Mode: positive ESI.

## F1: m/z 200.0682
70.066 (12, C4H8N+), 72.081 (7, C4H10N+), 73.029 (5, C3H5O2+), 84.960 (7), 97.029 (6, C5H5O2+), 98.976 (15), 102.055 (6, C4H8NO2+ (loss of C3H7KO)), 116.986 (6), 131.020 (9), 136.062 (18), 140.995 (100, C4H6KO3+ (loss of C3H9N)), 158.997 (6), 164.176 (4), 167.002 (6), 170.033 (6), 200.068 (97, C7H15KNO3+ precursor)
Assignment: C7H15KNO3+; most likely C7H15NO3 as [M+K]+. No structure assigned. This ion alone may not settle the call. tR 17 s.

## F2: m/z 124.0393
53.039 (1), 56.965 (3), 68.050 (4, C4H6N+ (loss of C2O2)), 69.046 (1), 79.055 (1), 80.050 (14, C5H6N+ (loss of CO2)), 81.053 (30), 82.066 (1), 83.061 (2), 95.049 (1), 96.015 (1), 96.045 (34, C5H6NO+ (loss of CO)), 96.081 (3), 97.048 (9), 107.032 (3), 110.013 (2), 112.039 (12), 119.018 (1), 124.040 (100, C6H6NO2+ precursor)
Assignment: C6H6NO2+; most likely C6H5NO2 as [M+H]+. No structure assigned. Class: Pyridines and derivatives. tR 110 s.
Possible structures for C6H5NO2 [M+H]+ (probability): nicotinic acid, O=C(O)c1cccnc1, p=7%; 1H-azepine-2,3-dione, O=c1cccc[nH]c1=O, p=3%; other, p=90%

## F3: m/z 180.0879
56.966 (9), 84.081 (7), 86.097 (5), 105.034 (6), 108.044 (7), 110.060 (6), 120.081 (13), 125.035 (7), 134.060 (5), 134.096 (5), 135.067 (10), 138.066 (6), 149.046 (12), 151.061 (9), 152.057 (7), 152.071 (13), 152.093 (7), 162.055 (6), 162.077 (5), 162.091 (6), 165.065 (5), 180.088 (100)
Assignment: Composition C7H10N5O+; not identified further. This scan alone may not settle the call. tR 84 s.

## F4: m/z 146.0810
56.050 (12, C3H6N+ (loss of C3H6O3)), 71.050 (16, C4H7O+ (loss of C2H5NO2)), 72.053 (21), 72.081 (100, C4H10N+ (loss of C2H2O3)), 80.050 (14, C5H6N+ (loss of CH6O3)), 81.034 (35, C5H5O+ (loss of CH7NO2)), 82.066 (26, C5H8N+ (loss of CH2O2 + H2O)), 83.050 (28, C5H7O+ (loss of CH5NO2)), 84.045 (18, C4H6NO+ (loss of C2H6O2)), 86.061 (36, C4H8NO+ (loss of C2H4O2)), 86.097 (88), 99.044 (20, C5H7O2+ (loss of CH5NO)), 100.048 (73), 100.076 (37, C5H10NO+ (loss of CH2O2)), 110.060 (32, C6H8NO+ (loss of 2 H2O)), 111.044 (25, C6H7O2+ (loss of H2O + NH3)), 112.112 (26), 118.065 (42), 128.042 (25), 128.071 (40, C6H10NO2+ (loss of H2O)), 129.055 (17, C6H9O3+ (loss of NH3)), 146.081 (92, C6H12NO3+ precursor)
Assignment: Best ion formula, uncertain: C6H12NO3+. tR 75 s.

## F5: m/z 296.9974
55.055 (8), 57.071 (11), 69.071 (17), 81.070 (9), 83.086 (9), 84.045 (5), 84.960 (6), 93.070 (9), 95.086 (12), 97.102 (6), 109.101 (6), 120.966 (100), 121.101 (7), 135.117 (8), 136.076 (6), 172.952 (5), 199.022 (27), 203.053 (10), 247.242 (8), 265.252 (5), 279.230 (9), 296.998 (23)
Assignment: C6H11NaO10P+; most likely C6H11O10P as [M+Na]+. No structure assigned. tR 42 s.

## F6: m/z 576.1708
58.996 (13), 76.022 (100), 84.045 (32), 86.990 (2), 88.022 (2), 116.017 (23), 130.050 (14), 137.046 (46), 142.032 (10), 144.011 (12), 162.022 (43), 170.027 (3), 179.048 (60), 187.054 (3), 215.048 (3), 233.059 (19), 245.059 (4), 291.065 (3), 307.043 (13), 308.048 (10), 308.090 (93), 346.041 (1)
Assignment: Small ions: 130.050 C5H8NO3+, 84.045 C4H6NO+. tR 24 s.

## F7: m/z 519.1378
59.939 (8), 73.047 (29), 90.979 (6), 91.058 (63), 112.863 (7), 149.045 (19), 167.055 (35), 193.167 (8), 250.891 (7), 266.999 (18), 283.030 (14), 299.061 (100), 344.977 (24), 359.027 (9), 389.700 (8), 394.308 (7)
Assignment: Likely siloxane background ion. tR 7 s.

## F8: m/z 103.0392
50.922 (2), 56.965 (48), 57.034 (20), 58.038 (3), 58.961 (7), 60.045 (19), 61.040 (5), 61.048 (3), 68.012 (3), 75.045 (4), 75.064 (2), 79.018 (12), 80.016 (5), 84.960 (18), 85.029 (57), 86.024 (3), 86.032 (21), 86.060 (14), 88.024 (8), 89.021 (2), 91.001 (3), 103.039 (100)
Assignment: Composition C4H7O3+; not identified further. Possibly formed in the source. tR 90 s.

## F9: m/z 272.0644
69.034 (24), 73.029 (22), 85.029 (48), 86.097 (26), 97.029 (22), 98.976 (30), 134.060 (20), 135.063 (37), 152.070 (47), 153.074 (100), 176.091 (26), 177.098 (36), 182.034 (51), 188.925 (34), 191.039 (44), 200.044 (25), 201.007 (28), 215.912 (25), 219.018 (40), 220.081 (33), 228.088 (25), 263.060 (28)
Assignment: Small ions: 97.029 C5H5O2+, 85.029 C4H5O2+, 73.029 C3H5O2+, 69.034 C4H5O+. tR 37 s.

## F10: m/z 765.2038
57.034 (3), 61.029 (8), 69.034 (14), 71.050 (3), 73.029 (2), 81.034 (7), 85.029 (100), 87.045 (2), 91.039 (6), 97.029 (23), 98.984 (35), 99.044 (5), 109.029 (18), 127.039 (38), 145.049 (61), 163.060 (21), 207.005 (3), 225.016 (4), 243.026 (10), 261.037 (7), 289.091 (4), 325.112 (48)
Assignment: Small ions: 109.029 C6H5O2+, 97.029 C5H5O2+, 91.039 C3H7O3+, 85.029 C4H5O2+, 81.034 C5H5O+, 69.034 C4H5O+, 61.029 C2H5O2+. tR 31 s.

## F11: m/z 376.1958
60.081 (12, C3H10N+), 79.055 (5, C6H7+), 81.034 (4, C5H5O+), 81.070 (13, C6H9+), 84.045 (4, C4H6NO+), 84.081 (3, C5H10N+), 85.029 (17, C4H5O2+), 86.097 (5, C5H12N+), 91.055 (12, C7H7+), 95.049 (6, C6H7O+), 101.060 (4, C5H9O2+), 109.065 (15, C7H9O+), 111.044 (6, C6H7O2+), 119.049 (7, C8H7O+), 137.060 (34, C8H9O2+), 144.102 (3, C7H14NO2+), 151.075 (4, C9H11O2+), 155.070 (9, C8H11O3+), 197.082 (5, C10H13O4+), 239.091 (18), 281.102 (3, C14H17O6+ (loss of C3H13NO2)), 376.196 (100, C17H30NO8+ precursor)
Assignment: Best ion formula, uncertain: C17H30NO8+. tR 46 s.

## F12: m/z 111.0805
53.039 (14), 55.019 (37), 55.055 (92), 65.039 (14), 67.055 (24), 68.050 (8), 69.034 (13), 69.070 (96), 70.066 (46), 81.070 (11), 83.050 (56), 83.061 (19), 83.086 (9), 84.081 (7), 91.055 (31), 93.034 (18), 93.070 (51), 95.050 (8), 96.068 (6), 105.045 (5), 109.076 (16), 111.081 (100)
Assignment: Mass differences fit H2O to 93.070, C2H4 to 83.050, C2H2O to 69.070, C4H8 to 55.019. Small ions: 95.050 C6H7O+, 93.070 C7H9+, 83.086 C6H11+, 83.061 C4H7N2+, 83.050 C5H7O+, 81.070 C6H9+, 70.066 C4H8N+, 69.070 C5H9+, 69.034 C4H5O+, 68.050 C4H6N+, 67.055 C5H7+, 65.039 C5H5+, 55.055 C4H7+, 55.019 C3H3O+, 53.039 C4H5+. tR 11 s.

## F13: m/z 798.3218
57.034 (1), 61.029 (3), 69.034 (5, C4H5O+), 69.070 (2), 73.029 (1), 81.034 (2), 85.029 (43, C4H5O2+), 86.097 (100, C5H12N+), 91.039 (2), 97.029 (10, C5H5O2+), 99.044 (2), 109.028 (3), 127.039 (14, C6H7O3+), 132.102 (68, C6H14NO2+), 145.049 (29, C6H9O4+), 163.060 (11, C6H11O5+), 184.073 (2), 271.081 (1), 289.091 (2), 325.112 (25, C12H21O10+), 673.095 (1)
Assignment: Best ion formula, uncertain: C30H56NO23+. tR 28 s.

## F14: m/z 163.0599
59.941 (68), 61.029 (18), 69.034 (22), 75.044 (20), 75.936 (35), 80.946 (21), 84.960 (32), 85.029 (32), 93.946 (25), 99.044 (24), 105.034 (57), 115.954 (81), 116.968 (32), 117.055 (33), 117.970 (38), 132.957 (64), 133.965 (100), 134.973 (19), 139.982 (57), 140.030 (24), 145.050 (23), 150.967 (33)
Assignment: Composition C6H11O5+; not identified further. This ion alone may not settle the call. Some main peaks are unassigned, so the spectrum may be mixed. tR 62 s.

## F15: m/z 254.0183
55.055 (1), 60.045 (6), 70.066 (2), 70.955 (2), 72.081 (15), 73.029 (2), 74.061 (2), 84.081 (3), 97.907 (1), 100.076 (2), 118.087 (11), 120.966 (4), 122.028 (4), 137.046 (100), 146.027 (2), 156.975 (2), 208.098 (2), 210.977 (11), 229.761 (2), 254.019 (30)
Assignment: Best ion formula, uncertain: C5H14KNO6P+. This ion alone may not settle the call. tR 23 s.

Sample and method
Species: Golden Syrian hamster
Mass spectrometer: Q Exactive Plus
Health: infected with Leishmania donovani
Method: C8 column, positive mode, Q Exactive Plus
Material: liver
Treatment: no antibiotics
Project: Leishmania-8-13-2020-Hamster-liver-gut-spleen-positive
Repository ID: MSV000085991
